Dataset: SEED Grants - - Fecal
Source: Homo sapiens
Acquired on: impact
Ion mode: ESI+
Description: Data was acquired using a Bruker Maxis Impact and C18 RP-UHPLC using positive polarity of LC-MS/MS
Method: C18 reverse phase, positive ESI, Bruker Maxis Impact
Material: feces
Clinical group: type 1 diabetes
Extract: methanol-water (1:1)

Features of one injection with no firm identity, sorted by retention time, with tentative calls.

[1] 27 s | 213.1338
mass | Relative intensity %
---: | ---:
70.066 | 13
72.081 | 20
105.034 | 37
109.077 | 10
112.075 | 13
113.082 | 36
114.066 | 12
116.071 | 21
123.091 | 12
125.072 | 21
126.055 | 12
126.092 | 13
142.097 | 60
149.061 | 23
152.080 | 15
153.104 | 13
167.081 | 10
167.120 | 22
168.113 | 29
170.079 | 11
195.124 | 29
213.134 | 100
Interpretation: Losses from the precursor: H2O to 195.124, CH3NO to 168.113. Ranked ion formulas (unconfirmed): C9H17N4O2+ 0.90. If C9H17N4O2+: fragment formulas: 195.124 C9H15N4O+, 168.113 C8H14N3O+, 167.081 C8H11N2O2+, 153.104 C8H13N2O+, 152.080 C7H10N3O+, 142.097 C6H12N3O+, 126.092 C7H12NO+, 126.055 C6H8NO2+, 125.072 C6H9N2O+, 123.091 C7H11N2+, 116.071 C5H10NO2+, 114.066 C4H8N3O+, 113.082 C4H9N4+, 112.075 C6H10NO+, 109.077 C6H9N2+, 105.034 C7H5O+, 72.081 C4H10N+, 70.066 C4H8N+. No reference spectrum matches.

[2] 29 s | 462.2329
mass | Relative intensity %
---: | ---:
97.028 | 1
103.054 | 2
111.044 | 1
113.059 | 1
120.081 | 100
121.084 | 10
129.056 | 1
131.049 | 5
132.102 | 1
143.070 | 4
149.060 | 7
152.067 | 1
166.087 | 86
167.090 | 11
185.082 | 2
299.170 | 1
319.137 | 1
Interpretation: Ranked ion formulas (unconfirmed): C21H36NO10+ 0.39. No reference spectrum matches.

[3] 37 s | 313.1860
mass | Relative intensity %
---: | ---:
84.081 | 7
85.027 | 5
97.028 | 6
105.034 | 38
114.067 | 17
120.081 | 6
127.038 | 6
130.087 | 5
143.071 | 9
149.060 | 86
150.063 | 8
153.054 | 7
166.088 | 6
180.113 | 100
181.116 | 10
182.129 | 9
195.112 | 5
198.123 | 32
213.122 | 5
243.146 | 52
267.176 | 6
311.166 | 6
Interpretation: By mass alone: 120.081 C8H10N+, 84.081 C5H10N+. Ranked ion formulas (unconfirmed): C14H25N4O4+ 0.16. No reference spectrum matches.

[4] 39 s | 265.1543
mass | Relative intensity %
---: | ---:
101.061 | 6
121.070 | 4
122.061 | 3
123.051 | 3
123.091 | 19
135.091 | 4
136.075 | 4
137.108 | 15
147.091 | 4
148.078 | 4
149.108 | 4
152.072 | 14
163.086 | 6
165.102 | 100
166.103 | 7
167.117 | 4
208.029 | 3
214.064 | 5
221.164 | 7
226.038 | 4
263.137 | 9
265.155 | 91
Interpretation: Best ion formula, uncertain: C14H21N2O3+. A better scan would help confirm this. (p = 0.79).
Peak formulas, by exact mass: 265.155 = C14H21N2O3+ (precursor); 221.164 = C13H21N2O+ (CO2 lost); 165.102 = C9H13N2O+; 163.086 = C9H11N2O+; 152.072 = C8H10NO2+; 137.108 = C8H13N2+; 136.075 = C8H10NO+; 123.091 = C7H11N2+; 101.061 = C5H9O2+

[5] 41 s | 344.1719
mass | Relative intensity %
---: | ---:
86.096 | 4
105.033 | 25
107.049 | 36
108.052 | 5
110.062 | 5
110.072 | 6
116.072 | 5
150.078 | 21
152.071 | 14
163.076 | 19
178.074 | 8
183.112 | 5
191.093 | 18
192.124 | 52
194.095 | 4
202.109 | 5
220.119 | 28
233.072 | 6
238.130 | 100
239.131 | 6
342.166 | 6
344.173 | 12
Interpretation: Formula: undetermined. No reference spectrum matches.

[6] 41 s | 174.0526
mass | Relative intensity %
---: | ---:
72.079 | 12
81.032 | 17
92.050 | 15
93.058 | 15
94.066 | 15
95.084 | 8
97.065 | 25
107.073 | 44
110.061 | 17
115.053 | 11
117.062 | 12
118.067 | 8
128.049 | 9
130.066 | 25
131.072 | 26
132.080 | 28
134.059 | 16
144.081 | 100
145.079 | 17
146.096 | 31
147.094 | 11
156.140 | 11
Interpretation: Ion formula C8H9NNaO2+; adduct and structure open. Another ion of the same compound would help confirm this.

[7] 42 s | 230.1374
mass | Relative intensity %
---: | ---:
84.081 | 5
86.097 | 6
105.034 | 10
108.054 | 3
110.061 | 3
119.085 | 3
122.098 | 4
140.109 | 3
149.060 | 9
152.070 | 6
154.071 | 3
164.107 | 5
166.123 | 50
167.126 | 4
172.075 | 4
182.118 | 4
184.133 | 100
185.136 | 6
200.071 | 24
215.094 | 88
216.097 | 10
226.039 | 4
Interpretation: C11H20NO4+; most likely C11H19NO4 as [M+H]+. No structure assigned. Class: Carboxylic acids and derivatives. A better scan would help confirm this. (p = 0.85).
Peak formulas, by exact mass: 184.133 = C10H18NO2+ (CH2O2 lost); 182.118 = C10H16NO2+ (CH4O2 lost); 166.123 = C10H16NO+ (CH2O2 + H2O lost); 164.107 = C10H14NO+ (CH6O3 lost); 152.070 = C8H10NO2+ (C3H10O2 lost); 149.060 = C9H9O2+ (C2H11NO2 lost); 105.034 = C7H5O+; 86.097 = C5H12N+; 84.081 = C5H10N+

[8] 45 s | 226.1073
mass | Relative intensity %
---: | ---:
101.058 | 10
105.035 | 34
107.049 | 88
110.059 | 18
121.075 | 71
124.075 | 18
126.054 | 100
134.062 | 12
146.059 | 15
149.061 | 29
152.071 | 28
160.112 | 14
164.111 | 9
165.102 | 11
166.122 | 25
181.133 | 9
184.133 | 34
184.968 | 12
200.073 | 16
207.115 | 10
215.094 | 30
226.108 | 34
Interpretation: C11H16NO4+; most likely C11H15NO4 as [M+H]+. No structure assigned. A better scan would help confirm this. (p = 0.70).
Peak formulas, by exact mass: 226.108 = C11H16NO4+ (precursor); 152.071 = C8H10NO2+ (C3H6O2 lost); 149.061 = C9H9O2+ (C2H7NO2 lost); 146.059 = C9H8NO+ (C2H8O3 lost); 126.054 = C6H8NO2+; 124.075 = C7H10NO+; 110.059 = C6H8NO+; 107.049 = C7H7O+; 105.035 = C7H5O+; 101.058 = C5H9O2+

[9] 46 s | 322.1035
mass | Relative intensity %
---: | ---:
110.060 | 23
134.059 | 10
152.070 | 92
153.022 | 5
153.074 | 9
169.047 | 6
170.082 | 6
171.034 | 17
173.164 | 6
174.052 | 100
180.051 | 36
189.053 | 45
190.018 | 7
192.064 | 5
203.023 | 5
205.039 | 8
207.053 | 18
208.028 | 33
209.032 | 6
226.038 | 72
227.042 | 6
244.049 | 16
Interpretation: Ranked ion formulas (unconfirmed): C14H16N3O6+ 0.56. The first would be C14H15N3O6 as [M+H]+. If C14H16N3O6+: fragment formulas: 207.053 C13H7N2O+, 192.064 C10H10NO3+, 180.051 C5H10NO6+, 170.082 C8H12NO3+, 169.047 C3H9N2O6+, 152.070 C8H10NO2+, 134.059 C8H8NO+, 110.060 C6H8NO+. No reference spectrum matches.

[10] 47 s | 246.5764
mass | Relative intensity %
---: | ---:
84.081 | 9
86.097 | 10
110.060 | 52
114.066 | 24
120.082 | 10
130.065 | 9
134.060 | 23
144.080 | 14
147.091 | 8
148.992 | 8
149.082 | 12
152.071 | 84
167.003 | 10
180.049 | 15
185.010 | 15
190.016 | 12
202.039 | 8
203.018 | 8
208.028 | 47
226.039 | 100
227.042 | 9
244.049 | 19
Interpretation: Formula: undetermined. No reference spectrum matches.

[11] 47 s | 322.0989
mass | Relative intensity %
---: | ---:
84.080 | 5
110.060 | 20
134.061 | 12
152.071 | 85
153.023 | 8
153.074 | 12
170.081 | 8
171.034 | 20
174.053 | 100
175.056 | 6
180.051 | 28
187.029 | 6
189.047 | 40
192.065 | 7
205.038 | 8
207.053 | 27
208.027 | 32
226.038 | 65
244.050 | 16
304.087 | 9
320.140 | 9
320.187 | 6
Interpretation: Losses from the precursor: C6H6 to 244.050. By mass alone: 84.080 C5H10N+. Ranked ion formulas (unconfirmed): C12H20NO7S+ 0.11. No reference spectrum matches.

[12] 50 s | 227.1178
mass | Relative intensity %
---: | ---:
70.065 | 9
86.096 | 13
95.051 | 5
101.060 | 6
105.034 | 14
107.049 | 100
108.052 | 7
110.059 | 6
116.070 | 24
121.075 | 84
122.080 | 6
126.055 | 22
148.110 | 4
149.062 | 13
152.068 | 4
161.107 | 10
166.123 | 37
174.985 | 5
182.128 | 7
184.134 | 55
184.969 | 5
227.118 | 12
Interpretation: By mass alone: 86.096 C5H12N+, 70.065 C4H8N+. Formula: undetermined. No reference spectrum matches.

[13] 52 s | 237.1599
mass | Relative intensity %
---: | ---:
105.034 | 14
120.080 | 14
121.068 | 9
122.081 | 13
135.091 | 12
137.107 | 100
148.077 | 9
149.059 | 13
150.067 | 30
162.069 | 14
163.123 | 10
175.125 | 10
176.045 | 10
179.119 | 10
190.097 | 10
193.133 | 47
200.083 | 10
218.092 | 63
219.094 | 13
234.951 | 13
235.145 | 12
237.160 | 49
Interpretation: Best ion formula, uncertain: C13H21N2O2+. The call may need more than this one scan. (p = 0.65).
Peak formulas, by exact mass: 237.160 = C13H21N2O2+ (precursor); 193.133 = C11H17N2O+ (C2H4O lost); 179.119 = C10H15N2O+ (C3H6O lost); 175.125 = C11H15N2+ (C2H6O2 lost); 163.123 = C10H15N2+ (C3H6O2 lost); 149.059 = C9H9O2+ (C4H12N2 lost); 148.077 = C9H10NO+ (C4H11NO lost); 137.107 = C8H13N2+; 135.091 = C8H11N2+; 120.080 = C8H10N+; 105.034 = C7H5O+

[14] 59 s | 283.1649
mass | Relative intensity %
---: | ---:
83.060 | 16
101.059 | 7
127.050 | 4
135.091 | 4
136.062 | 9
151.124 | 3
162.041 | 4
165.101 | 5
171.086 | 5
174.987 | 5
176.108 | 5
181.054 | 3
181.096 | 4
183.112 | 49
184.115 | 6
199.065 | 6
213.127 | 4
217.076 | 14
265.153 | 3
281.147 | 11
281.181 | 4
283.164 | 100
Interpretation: Best ion formula, uncertain: C14H23N2O4+. Another ion of the same compound would help confirm this. (p = 0.59).
Peak formulas, by exact mass: 283.164 = C14H23N2O4+ (precursor); 265.153 = C14H21N2O3+ (H2O lost); 183.112 = C9H15N2O2+; 181.096 = C9H13N2O2+; 176.108 = C11H14NO+; 165.101 = C9H13N2O+; 151.124 = C9H15N2+; 136.062 = C4H10NO4+; 135.091 = C8H11N2+; 127.050 = C5H7N2O2+; 101.059 = C5H9O2+; 83.060 = C4H7N2+

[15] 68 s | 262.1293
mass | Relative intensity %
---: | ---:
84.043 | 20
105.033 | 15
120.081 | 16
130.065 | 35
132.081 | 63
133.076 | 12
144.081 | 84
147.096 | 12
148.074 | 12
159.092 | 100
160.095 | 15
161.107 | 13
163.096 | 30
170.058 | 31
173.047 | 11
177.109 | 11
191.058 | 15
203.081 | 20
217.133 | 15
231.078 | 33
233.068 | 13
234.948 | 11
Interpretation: Formula: undetermined. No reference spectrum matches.

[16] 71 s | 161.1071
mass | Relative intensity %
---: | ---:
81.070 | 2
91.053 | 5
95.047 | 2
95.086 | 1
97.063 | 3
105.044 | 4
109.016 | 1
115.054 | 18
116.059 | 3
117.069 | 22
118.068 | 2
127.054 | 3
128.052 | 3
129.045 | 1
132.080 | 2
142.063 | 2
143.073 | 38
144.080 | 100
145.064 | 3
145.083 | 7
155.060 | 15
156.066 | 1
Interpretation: [M+H]+ of C10H12N2, probably Tryptamine, NCCc1c[nH]c2ccccc12. Class: Indoles and derivatives. (p = 0.83).
Possible structures for C10H12N2 [M+H]+ (probability): Tryptamine, NCCc1c[nH]c2ccccc12 0.83; not listed 0.17
Peak formulas, by exact mass: 144.080 = C10H10N+ (NH3 lost); 117.069 = C9H9+ (CH4N2 lost); 115.054 = C9H7+ (CH6N2 lost); 105.044 = C6H5N2+ (C4H8 lost); 91.053 = C7H7+ (C3H6N2 lost)

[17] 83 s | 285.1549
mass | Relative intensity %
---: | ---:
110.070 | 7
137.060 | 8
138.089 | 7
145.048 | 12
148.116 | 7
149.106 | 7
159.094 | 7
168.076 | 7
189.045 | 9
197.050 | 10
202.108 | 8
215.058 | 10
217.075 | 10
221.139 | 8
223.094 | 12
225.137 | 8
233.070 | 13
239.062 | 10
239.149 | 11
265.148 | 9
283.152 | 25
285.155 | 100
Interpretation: Losses from the precursor: HF to 265.148, CH2O2 to 239.149, CH2O2 + H2O to 221.139. Formula: undetermined. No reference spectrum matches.

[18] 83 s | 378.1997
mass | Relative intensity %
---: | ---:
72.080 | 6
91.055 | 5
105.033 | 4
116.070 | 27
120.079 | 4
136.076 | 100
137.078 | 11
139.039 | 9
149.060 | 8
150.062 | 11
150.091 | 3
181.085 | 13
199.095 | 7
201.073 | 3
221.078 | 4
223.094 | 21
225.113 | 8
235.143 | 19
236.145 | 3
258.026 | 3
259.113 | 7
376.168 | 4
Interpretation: By mass alone: 116.070 C5H10NO2+, 72.080 C4H10N+. Formula: undetermined. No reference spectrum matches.

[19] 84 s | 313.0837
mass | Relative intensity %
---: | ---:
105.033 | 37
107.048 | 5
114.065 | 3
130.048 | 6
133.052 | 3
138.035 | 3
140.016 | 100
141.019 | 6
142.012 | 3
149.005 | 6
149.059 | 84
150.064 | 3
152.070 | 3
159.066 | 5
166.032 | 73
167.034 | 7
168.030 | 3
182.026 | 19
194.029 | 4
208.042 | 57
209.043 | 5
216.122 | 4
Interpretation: [M+H]+ of C13H16N2O5S, probably Acetaminophen mercapturate, CC(=O)Nc1ccc(O)c(SCC(NC(C)=O)C(=O)O)c1. Class: Carboxylic acids and derivatives. (p = 0.73).
Possible structures for C13H16N2O5S [M+H]+ (probability): Acetaminophen mercapturate, CC(=O)Nc1ccc(O)c(SCC(NC(C)=O)C(=O)O)c1 0.73; not listed 0.27
Peak formulas, by exact mass: 208.042 = C10H10NO2S+; 182.026 = C8H8NO2S+ from *Sc1cc(NC(C)=O)ccc1O; 166.032 = C8H8NOS+; 159.066 = C7H11O4+; 149.059 = C9H9O2+; 149.005 = C8H5OS+; 140.016 = C6H6NOS+; 130.048 = C5H8NO3+ from *CC(NC(C)=O)C(=O)O; 107.048 = C7H7O+; 105.033 = C7H5O+

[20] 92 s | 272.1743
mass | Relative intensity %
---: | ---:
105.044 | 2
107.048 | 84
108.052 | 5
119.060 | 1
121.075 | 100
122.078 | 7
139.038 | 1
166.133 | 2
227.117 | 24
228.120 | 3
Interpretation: [M+H]+ of C16H21N3O, probably 4-[[2-(dimethylamino)ethyl-pyridin-2-ylamino]methyl]phenol, CN(C)CCN(Cc1ccc(O)cc1)c1ccccn1. Class: Benzene and substituted derivatives. (p = 0.73).
Possible structures for C16H21N3O [M+H]+ (probability): 4-[[2-(dimethylamino)ethyl-pyridin-2-ylamino]methyl]phenol, CN(C)CCN(Cc1ccc(O)cc1)c1ccccn1 0.73; not listed 0.27
Peak formulas, by exact mass: 227.117 = C14H15N2O+ (C2H7N lost); 121.075 = C7H9N2+; 107.048 = C7H7O+ hydroxybenzyl

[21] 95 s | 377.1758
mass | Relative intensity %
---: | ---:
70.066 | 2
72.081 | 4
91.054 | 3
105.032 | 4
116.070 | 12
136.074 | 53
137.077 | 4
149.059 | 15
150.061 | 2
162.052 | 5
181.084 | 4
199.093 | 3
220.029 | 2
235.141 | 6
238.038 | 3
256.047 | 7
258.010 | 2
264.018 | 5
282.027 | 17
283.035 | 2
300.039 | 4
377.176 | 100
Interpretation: By mass alone: 116.070 C5H10NO2+, 72.081 C4H10N+. Formula: undetermined. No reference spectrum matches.

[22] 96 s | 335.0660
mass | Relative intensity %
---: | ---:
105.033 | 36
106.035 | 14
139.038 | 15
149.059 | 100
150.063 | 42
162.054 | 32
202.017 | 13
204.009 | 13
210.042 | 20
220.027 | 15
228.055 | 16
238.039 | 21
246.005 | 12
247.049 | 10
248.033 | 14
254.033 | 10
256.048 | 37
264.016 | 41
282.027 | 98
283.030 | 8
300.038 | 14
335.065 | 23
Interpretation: Probably not a sample metabolite as such: calcium adduct ion, CaC11H19O9+. (p = 0.50)
